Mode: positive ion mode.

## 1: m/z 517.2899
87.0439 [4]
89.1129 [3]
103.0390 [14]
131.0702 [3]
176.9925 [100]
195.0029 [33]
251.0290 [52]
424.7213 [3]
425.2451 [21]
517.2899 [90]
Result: Tentatively the lipid LPG O-18:2 (C24H47O8P, [M+Na]+). It comes off at 412 s.
Peaks: 103.0390 C4H7O3+; 176.9925 C3H7NaO5P+; 195.0029 C3H9NaO6P+; 251.0290 C6H13NaO7P+; 517.2899 C24H47NaO8P+ (precursor)

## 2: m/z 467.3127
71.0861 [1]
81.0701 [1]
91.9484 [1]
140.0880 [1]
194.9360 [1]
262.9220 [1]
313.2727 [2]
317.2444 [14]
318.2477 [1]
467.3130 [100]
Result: Tentative composition C28H44NaO4+. A better scan would help confirm this. It comes off at 413 s.
Peaks: 71.0861 C5H11+; 81.0701 C6H9+; 313.2727 C19H37O3+; 317.2444 C19H34NaO2+; 467.3130 C28H44NaO4+ (precursor)

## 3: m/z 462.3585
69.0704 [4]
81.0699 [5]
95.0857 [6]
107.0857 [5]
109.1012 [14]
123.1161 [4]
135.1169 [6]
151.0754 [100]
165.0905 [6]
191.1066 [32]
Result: C28H48NO4+; most likely C28H44O4 as [M+NH4]+. No structure assigned. Likely class: Prenol lipids. It comes off at 413 s.
Peaks: 69.0704 C5H9+; 81.0699 C6H9+; 95.0857 C7H11+; 107.0857 C8H11+; 109.1012 C8H13+; 135.1169 C10H15+; 151.0754 C9H11O2+; 165.0905 C10H13O2+; 191.1066 C12H15O2+
